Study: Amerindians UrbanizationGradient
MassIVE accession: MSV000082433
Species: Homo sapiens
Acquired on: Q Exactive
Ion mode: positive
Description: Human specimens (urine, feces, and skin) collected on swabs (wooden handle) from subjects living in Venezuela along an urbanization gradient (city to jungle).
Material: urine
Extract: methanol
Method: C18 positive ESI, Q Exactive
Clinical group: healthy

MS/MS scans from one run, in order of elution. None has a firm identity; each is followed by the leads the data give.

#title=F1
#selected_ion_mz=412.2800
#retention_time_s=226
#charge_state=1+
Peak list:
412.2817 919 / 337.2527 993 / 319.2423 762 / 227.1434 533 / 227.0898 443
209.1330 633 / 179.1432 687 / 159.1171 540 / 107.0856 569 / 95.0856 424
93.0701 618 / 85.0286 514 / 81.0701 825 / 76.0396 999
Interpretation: Small ions: 159.1171 C12H15+, 107.0856 C8H11+, 95.0856 C7H11+, 93.0701 C7H9+, 85.0286 C4H5O2+, 81.0701 C6H9+, 76.0396 C2H6NO2+. No confident formula. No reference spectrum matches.

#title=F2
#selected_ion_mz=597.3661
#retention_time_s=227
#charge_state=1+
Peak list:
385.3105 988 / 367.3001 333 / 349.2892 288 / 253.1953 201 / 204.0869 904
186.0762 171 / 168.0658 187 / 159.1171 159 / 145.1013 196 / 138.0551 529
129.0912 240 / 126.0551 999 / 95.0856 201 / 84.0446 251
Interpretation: Small ions: 168.0658 C8H10NO3+, 159.1171 C12H15+, 145.1013 C11H13+, 138.0551 C7H8NO2+, 129.0912 C7H13O2+, 126.0551 C6H8NO2+, 95.0856 C7H11+, 84.0446 C4H6NO+. Often a marker: 84.0446 (glutamate or glutamine fragment); isomers are possible. No confident formula. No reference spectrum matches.

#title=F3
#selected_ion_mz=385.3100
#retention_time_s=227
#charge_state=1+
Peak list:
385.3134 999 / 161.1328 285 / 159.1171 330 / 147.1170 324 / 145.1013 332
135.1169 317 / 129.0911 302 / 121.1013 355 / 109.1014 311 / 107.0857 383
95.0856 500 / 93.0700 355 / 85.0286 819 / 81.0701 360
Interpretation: Small ions: 161.1328 C12H17+, 159.1171 C12H15+, 147.1170 C11H15+, 145.1013 C11H13+, 135.1169 C10H15+, 129.0911 C7H13O2+, 121.1013 C9H13+, 109.1014 C8H13+, 107.0857 C8H11+, 95.0856 C7H11+, 93.0700 C7H9+, 85.0286 C4H5O2+, 81.0701 C6H9+. No confident formula. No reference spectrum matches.

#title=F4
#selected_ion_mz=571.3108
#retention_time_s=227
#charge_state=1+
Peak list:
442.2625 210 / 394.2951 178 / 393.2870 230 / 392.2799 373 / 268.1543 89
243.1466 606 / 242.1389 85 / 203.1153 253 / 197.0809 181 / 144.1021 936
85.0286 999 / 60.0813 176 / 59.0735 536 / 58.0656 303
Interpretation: Small ions: 144.1021 C7H14NO2+, 85.0286 C4H5O2+, 60.0813 C3H10N+, 58.0656 C3H8N+. Often a marker: 85.0286 (the acylcarnitine marker); isomers are possible. No confident formula. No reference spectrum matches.

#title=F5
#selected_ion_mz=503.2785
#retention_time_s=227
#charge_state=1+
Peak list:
503.2789 690 = precursor / 281.1746 285 = C16H25O4+ / 197.1538 78 = C12H21O2+ / 179.1433 102 = C12H19O+ / 164.0378 111 = C5H10NO3S+
162.1127 532 = C7H16NO3+ / 144.1021 119 = C7H14NO2+ / 130.0864 162 = C6H12NO2+ / 130.0500 50 = C5H8NO3+ / 122.0271 165 = C3H8NO2S+
95.0856 126 = C7H11+ / 85.0286 999 = C4H5O2+ / 81.0701 87 = C6H9+ / 60.0813 172 = C3H10N+
Interpretation: Best ion formula, uncertain: C24H43N2O7S+.
Ranked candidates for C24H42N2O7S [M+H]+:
- CCCCCCCC=CC(CC(=O)OC(CC(=O)[O-])C[N+](C)(C)C)SCC(NC(C)=O)C(=O)O (in silico) (10%)
- CCCCCCCC=CC(CC(=O)OC(CCC(=O)[O-])[N+](C)(C)C)SCC(NC(C)=O)C(=O)O (in silico) (4%)
- something else (86%)

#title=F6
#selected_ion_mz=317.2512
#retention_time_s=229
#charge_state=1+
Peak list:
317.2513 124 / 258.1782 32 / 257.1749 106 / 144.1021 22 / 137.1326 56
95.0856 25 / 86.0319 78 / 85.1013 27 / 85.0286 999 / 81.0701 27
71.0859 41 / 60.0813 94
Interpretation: Ion formula C17H34NO4+; adduct and structure open. Likely class: Fatty Acyls. The selected precursor is its M+1 isotope peak.

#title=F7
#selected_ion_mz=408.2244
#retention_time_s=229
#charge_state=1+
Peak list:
219.1386 76 = C14H19O2+ / 215.1641 389 = C12H23O3+ / 215.1435 76 = C15H19O+ / 215.0820 76 / 187.0972 110 = C9H15O4+
169.0865 141 = C9H13O3+ / 155.1432 999 = C10H19O+ / 137.1326 611 = C10H17+ / 101.0598 378 = C5H9O2+ / 95.0857 239 = C7H11+
87.0443 152 = C4H7O2+ / 83.0494 579 = C5H7O+ / 81.0701 300 = C6H9+ / 69.0339 431 = C4H5O+
Interpretation: Ion C18H34NO9+, likely [M+NH4]+ of C18H30O9; structure open.

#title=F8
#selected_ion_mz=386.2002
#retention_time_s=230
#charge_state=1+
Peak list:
368.1895 118 = C19H30NO4S+ (H2O lost) / 322.1835 295 = C18H28NO2S+ (CH2O2 + H2O lost) / 308.1675 279 = C17H26NO2S+ (C2H6O3 lost) / 262.1619 118 = C16H24NS+ / 160.0607 999 = C6H10NO4+
158.0449 102 = C6H8NO4+ / 142.0500 209 = C6H8NO3+ / 123.0264 118 = C7H7S+ / 116.0707 95 = C5H10NO2+ / 114.0551 502 = C5H8NO2+
97.0108 97 = C5H5S+ / 88.0395 186 = C3H6NO2+ / 70.0655 100 = C4H8N+ / 69.0703 374 = C5H9+
Interpretation: Best ion formula, uncertain: C19H32NO5S+.

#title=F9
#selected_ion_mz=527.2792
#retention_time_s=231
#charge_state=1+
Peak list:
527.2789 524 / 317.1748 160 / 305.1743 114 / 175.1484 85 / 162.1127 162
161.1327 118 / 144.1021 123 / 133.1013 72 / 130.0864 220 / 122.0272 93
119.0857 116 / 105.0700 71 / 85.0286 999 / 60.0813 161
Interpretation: Tentative formulas, best first: C26H43N2O7S+ 0.58. Under C26H43N2O7S+: main product ions: 317.1748 C19H25O4+, 305.1743 C18H25O4+, 175.1484 C13H19+, 162.1127 C7H16NO3+, 161.1327 C12H17+, 144.1021 C7H14NO2+, 133.1013 C10H13+, 130.0864 C6H12NO2+, 122.0272 C3H8NO2S+, 119.0857 C9H11+, 105.0700 C8H9+, 85.0286 C4H5O2+, 60.0813 C3H10N+. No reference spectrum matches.

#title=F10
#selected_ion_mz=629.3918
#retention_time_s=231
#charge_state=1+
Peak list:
417.3371 165 = C27H45O3+ / 399.3262 873 = C27H43O2+ / 381.3157 999 / 363.3051 244 / 281.2260 106 = C21H29+
253.1953 266 = C19H25+ / 213.1638 105 = C16H21+ / 159.1171 114 = C12H15+ / 145.1013 122 = C11H13+ / 143.1068 137 = C8H15O2+
141.0184 109 = C6H5O4+ / 127.1119 190 = C8H15O+ / 109.1013 219 = C8H13+ / 107.0857 106 = C8H11+
Interpretation: Ion C33H57O11+, likely [M+H]+ of C33H56O11; structure open. Likely class: Steroids and steroid derivatives.

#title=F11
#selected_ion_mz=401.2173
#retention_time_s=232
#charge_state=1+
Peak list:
365.1971 999 = C20H29O6+ (2 H2O lost) / 221.1177 758 = C13H17O3+ / 189.1641 531 = C14H21+ / 175.1122 483 = C12H15O+ / 135.1170 473 = C10H15+
135.0806 602 = C9H11O+ / 133.1013 518 = C10H13+ / 121.1013 491 = C9H13+ / 119.0856 476 = C9H11+ / 95.0857 552 = C7H11+
93.0701 531 = C7H9+ / 85.0286 780 = C4H5O2+ / 81.0701 807 = C6H9+ / 67.0546 506 = C5H7+
Interpretation: Ion C20H33O8+, likely [M+H]+ of C20H32O8; structure open.
Ranked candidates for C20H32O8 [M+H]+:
- CCCCCC(O)C=CC1OOC(C=CC(O)CCCC(=O)O)C2CC1OO2 (18%)
- Ryanodol, CC1CCC2(O)C3(C)CC4(O)OC2(C1O)C1(O)C3(O)C(O)C(O)(C(C)C)C41C (12%)
- CCCCCC(O)C=CC1OC(O)(C(=O)C=CC(O)CCCC(=O)O)CC1O (4%)
- something else (66%)

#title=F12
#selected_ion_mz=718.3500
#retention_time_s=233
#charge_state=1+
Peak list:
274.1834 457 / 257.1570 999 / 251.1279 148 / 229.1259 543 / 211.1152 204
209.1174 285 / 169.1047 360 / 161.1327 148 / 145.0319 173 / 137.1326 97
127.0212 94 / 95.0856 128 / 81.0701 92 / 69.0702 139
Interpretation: Small ions: 161.1327 C12H17+, 137.1326 C10H17+, 95.0856 C7H11+, 81.0701 C6H9+, 69.0702 C5H9+. No confident formula. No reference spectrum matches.

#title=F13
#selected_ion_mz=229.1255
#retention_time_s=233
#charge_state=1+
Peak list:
229.1254 492 = precursor / 211.1154 88 = C12H19OS+ (H2O lost) / 183.1205 149 = C11H19S+ (CH2O2 lost) / 169.1047 999 = C10H17S+ (C2H4O2 lost) / 147.1169 115 = C11H15+ (CH6O2S lost)
145.0320 123 = C6H9O2S+ (C6H12 lost) / 140.1434 64 / 135.1168 58 = C10H15+ (C2H6O2S lost) / 127.0212 213 = C6H7OS+ / 99.0263 63 = C5H7S+
93.0699 66 = C7H9+ / 87.0265 55 = C4H7S+ / 85.0108 200 = C4H5S+ / 81.0701 69 = C6H9+
Interpretation: Best ion formula, uncertain: C12H21O2S+.

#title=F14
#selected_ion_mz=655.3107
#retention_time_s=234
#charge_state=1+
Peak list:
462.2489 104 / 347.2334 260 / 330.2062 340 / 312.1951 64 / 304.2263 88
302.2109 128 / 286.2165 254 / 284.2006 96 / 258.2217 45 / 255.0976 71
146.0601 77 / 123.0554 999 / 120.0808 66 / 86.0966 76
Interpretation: Small ions: 123.0554 C6H7N2O+, 120.0808 C8H10N+, 86.0966 C5H12N+. No confident formula. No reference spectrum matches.

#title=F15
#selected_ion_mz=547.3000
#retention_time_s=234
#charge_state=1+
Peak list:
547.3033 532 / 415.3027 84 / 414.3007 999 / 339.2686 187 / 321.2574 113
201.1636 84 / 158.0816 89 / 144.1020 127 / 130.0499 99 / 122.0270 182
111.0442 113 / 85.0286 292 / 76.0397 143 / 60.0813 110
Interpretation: Small ions: 158.0816 C7H12NO3+, 144.1020 C7H14NO2+, 130.0499 C5H8NO3+, 111.0442 C6H7O2+, 85.0286 C4H5O2+, 76.0397 C2H6NO2+, 60.0813 C3H10N+. Often a marker: 85.0286 (the acylcarnitine marker); isomers are possible. Tentative formulas, best first: C27H44N2NaO8+ 0.09. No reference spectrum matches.

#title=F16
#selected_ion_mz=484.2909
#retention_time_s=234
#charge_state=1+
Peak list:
431.2431 50 = C25H35O6+ (2 H2O + NH3 lost) / 291.2315 160 = C19H31O2+ / 274.2245 42 / 273.2211 562 = C19H29O+ / 256.2141 81
255.2107 999 = C19H27+ / 215.1797 115 = C16H23+ / 199.1482 77 = C15H19+ / 173.1326 65 = C13H17+ / 159.1170 57 = C12H15+
147.1169 56 = C11H15+ / 145.1013 79 = C11H13+ / 141.0183 232 = C6H5O4+ / 135.1169 40 = C10H15+
Interpretation: [M+NH4]+ of C25H38O8; probably Androsterone glucuronide, CC12CCC3C(CCC4CC(OC5OC(C(=O)O)C(O)C(O)C5O)CCC43C)C1CCC2=O or a near isomer. Likely class: Steroids and steroid derivatives.
Ranked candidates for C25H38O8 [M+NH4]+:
- Androsterone glucuronide, CC12CCC3C(CCC4CC(OC5OC(C(=O)O)C(O)C(O)C5O)CCC43C)C1CCC2=O (75%)
- 5alpha-dihydrotestosterone 17-O-(beta-glucuronate), CC12CCC(=O)CC1CCC1C2CCC2(C)C(OC3OC(C(=O)O)C(O)C(O)C3O)CCC12 (5%)
- something else (20%)

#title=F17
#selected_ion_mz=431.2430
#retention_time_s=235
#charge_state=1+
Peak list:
431.2433 247 = precursor / 414.3008 76 / 256.2142 75 / 255.2108 999 = C19H27+ / 173.1327 153 = C13H17+
161.1327 302 = C12H17+ / 159.1171 207 = C12H15+ / 147.1169 304 = C11H15+ / 145.1013 166 = C11H13+ / 133.1013 87 = C10H13+
107.0856 89 = C8H11+ / 105.0700 71 = C8H9+ / 95.0856 71 = C7H11+ / 81.0701 84 = C6H9+
Interpretation: [M+H-2H2O]+ of C25H38O8; probably Androsterone glucuronide, CC12CCC3C(CCC4CC(OC5OC(C(=O)O)C(O)C(O)C5O)CCC43C)C1CCC2=O or a near isomer. Likely class: Steroids and steroid derivatives.
Ranked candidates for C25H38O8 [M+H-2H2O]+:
- Androsterone glucuronide, CC12CCC3C(CCC4CC(OC5OC(C(=O)O)C(O)C(O)C5O)CCC43C)C1CCC2=O (81%)
- 5alpha-dihydrotestosterone 17-O-(beta-glucuronate), CC12CCC(=O)CC1CCC1C2CCC2(C)C(OC3OC(C(=O)O)C(O)C(O)C3O)CCC12 (6%)
- something else (13%)

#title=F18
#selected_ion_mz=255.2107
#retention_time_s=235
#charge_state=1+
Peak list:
255.2108 999 = precursor / 209.0963 210 / 199.1482 128 = C15H19+ (C4H8 lost) / 173.1326 119 = C13H17+ (C6H10 lost) / 161.1327 93 = C12H17+ (C7H10 lost)
159.1170 159 = C12H15+ (C7H12 lost) / 147.1169 131 = C11H15+ / 145.1013 237 = C11H13+ / 121.1012 66 = C9H13+ / 107.0856 74 = C8H11+
105.0700 69 = C8H9+ / 105.0336 141 / 95.0856 72 = C7H11+ / 81.0701 83 = C6H9+
Interpretation: Best ion formula, uncertain: C19H27+.
Ranked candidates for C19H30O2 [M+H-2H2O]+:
- CC12C=CCC1C1C(O)CC3CC(O)CCC3(C)C1CC2 (8%)
- CC12CCC3C(CCC4CC(O)CCC43C)C1C=CC2O (in silico) (3%)
- something else (89%)

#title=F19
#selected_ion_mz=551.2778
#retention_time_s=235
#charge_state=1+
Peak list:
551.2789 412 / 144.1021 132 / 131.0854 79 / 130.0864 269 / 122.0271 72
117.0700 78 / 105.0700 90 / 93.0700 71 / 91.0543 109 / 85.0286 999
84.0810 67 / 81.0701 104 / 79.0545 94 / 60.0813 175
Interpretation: Small ions: 144.1021 C7H14NO2+, 131.0854 C10H11+, 130.0864 C6H12NO2+, 117.0700 C9H9+, 105.0700 C8H9+, 93.0700 C7H9+, 91.0543 C7H7+, 85.0286 C4H5O2+, 84.0810 C5H10N+, 81.0701 C6H9+, 79.0545 C6H7+, 60.0813 C3H10N+. Often a marker: 85.0286 (the acylcarnitine marker); isomers are possible. Tentative formulas, best first: C28H43N2O7S+ 0.24. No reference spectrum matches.

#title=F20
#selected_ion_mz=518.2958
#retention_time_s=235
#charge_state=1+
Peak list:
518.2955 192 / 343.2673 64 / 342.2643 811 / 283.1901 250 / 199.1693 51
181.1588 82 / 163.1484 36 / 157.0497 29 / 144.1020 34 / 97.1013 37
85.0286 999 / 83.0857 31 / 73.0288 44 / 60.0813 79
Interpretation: Neutral losses: C6H8O6 to 342.2643. Tentative formulas, best first: C25H44NO10+ 0.78. Under C25H44NO10+: main product ions: 342.2643 C19H36NO4+, 283.1901 C16H27O4+, 199.1693 C12H23O2+, 181.1588 C12H21O+, 85.0286 C4H5O2+, 73.0288 C3H5O2+. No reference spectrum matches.

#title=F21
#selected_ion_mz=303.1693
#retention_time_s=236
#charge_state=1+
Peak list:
303.1697 997 = precursor / 285.1591 47 = C17H21N2O2+ (H2O lost) / 267.1489 30 / 251.0678 43 / 244.1526 68
243.1493 999 = C15H19N2O+ (C2H4O2 lost) / 230.1413 53 / 209.1174 52 = C12H17O3+ (C5H6N2 lost) / 188.0708 36 / 166.0865 150 = C9H12NO2+
148.0757 56 = C9H10NO+ / 147.0807 36 / 124.0758 44 = C7H10NO+ / 85.0286 92 = C4H5O2+
Interpretation: [M+H]+ of C17H22N2O3; a weak lead is CCC1=C(C)C(=O)NC1=Cc1[nH]c(C)c(CCC(=O)O)c1C or something close to it. Likely class: Tetrapyrroles and derivatives.
Ranked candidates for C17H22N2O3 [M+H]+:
- CCC1=C(C)C(=O)NC1=Cc1[nH]c(C)c(CCC(=O)O)c1C (29%)
- CCC1=C(CC)C(=Cc2[nH]cc(CCC(=O)O)c2C)NC1=O (5%)
- CCC1=C(C)C(=O)NC1=Cc1cc(C)c(CCCC(=O)O)[nH]1 (4%)
- something else (62%)

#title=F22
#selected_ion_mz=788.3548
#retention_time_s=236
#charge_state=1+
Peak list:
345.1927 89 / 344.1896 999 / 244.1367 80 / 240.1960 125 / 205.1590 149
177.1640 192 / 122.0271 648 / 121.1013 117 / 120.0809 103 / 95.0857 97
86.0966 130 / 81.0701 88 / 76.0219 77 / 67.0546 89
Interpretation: Small ions: 121.1013 C9H13+, 120.0809 C8H10N+, 95.0857 C7H11+, 86.0966 C5H12N+, 81.0701 C6H9+, 67.0546 C5H7+. No confident formula. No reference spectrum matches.

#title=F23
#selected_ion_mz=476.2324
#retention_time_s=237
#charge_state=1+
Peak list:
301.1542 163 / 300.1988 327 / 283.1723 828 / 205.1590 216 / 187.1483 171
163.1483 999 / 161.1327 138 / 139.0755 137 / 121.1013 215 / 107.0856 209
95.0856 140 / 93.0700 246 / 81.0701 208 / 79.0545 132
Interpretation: Small ions: 163.1483 C12H19+, 161.1327 C12H17+, 121.1013 C9H13+, 107.0856 C8H11+, 95.0856 C7H11+, 93.0700 C7H9+, 81.0701 C6H9+, 79.0545 C6H7+. No confident formula. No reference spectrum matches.

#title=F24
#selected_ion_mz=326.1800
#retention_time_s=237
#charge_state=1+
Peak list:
326.1785 466 = precursor / 280.1725 409 = C16H26NOS+ (CH2O2 lost) / 244.1368 398 = C12H22NO2S+ (C5H6O lost) / 205.1590 897 = C14H21O+ / 177.1639 343 = C13H21+
121.1013 386 = C9H13+ / 95.0857 429 = C7H11+ / 93.0700 386 = C7H9+ / 85.0286 999 = C4H5O2+ / 81.0701 487 = C6H9+
79.0545 392 = C6H7+ / 67.0546 586 = C5H7+ / 59.0735 461 / 58.0657 305 = C3H8N+
Interpretation: Best ion formula, uncertain: C17H28NO3S+.

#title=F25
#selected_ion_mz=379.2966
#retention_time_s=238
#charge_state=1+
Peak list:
379.2955 271 = precursor / 362.2903 99 / 361.2854 999 = C22H37N2O2+ (H2O lost) / 344.2589 470 = C22H34NO2+ (H2O + NH3 lost) / 290.2112 120 = C18H28NO2+ (C4H11NO lost)
273.1846 128 / 245.1901 145 = C17H25O+ / 175.0757 110 = C11H11O2+ / 163.0755 103 = C10H11O2+ / 147.0806 118 = C10H11O+
109.1012 95 = C8H13+ / 81.0701 176 = C6H9+ / 72.0812 521 = C4H10N+ / 67.0547 153 = C5H7+
Interpretation: Ion C22H39N2O3+, likely [M+H]+ of C22H38N2O3; structure open.

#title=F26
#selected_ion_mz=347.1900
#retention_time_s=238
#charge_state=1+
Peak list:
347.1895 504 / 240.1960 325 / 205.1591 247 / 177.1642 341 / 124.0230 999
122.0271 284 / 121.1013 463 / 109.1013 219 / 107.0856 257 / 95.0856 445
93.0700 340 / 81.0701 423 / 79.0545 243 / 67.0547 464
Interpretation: Small ions: 121.1013 C9H13+, 109.1013 C8H13+, 107.0856 C8H11+, 95.0856 C7H11+, 93.0700 C7H9+, 81.0701 C6H9+, 79.0545 C6H7+, 67.0547 C5H7+. No confident formula. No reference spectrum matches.

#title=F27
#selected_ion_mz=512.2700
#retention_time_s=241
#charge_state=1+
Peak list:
339.2687 162 = C24H35O+ / 321.2578 223 = C24H33+ / 217.0323 91 = C12H9O2S+ / 161.1326 101 = C12H17+ / 159.1172 124 = C12H15+
157.1014 100 = C12H13+ / 147.1170 114 = C11H15+ / 145.1014 118 = C11H13+ / 135.1170 99 = C10H15+ / 133.1013 162 = C10H13+
85.0650 173 = C5H9O+ / 85.0286 94 = C4H5O2+ / 81.0701 122 = C6H9+ / 76.0396 999 = C2H6NO2+
Interpretation: Ion C26H42NO7S+, likely [M+H]+ of C26H41NO7S; structure open. Likely class: Steroids and steroid derivatives.
Ranked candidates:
- CC(CCC(=O)NCC(=O)O)C1CCC2C3CC=C4CC(OS(=O)(=O)O)CCC4(C)C3CCC12C as [M+H]+ (27%)
- CC(CCC(=O)NCC(=O)O)C1CCC2C3C(O)CC4CC(OS(=O)(=O)O)CCC4(C)C3CCC12C as [M+H-H2O]+ (5%)
- something else (68%)

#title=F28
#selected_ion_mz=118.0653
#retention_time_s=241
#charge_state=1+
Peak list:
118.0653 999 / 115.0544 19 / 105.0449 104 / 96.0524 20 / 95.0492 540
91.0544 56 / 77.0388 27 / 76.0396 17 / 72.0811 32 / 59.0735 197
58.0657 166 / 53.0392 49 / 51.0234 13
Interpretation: Ion formula C8H8N+; adduct and structure open.

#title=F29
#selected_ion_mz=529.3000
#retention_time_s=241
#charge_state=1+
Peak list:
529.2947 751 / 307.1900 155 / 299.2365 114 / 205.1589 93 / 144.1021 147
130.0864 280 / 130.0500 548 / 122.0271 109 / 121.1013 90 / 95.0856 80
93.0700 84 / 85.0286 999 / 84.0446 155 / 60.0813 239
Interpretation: Small ions: 144.1021 C7H14NO2+, 130.0864 C6H12NO2+, 130.0500 C5H8NO3+, 121.1013 C9H13+, 95.0856 C7H11+, 93.0700 C7H9+, 85.0286 C4H5O2+, 84.0446 C4H6NO+, 60.0813 C3H10N+. Often a marker: 85.0286 (the acylcarnitine marker), 84.0446 (glutamate or glutamine fragment); isomers are possible. No confident formula. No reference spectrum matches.
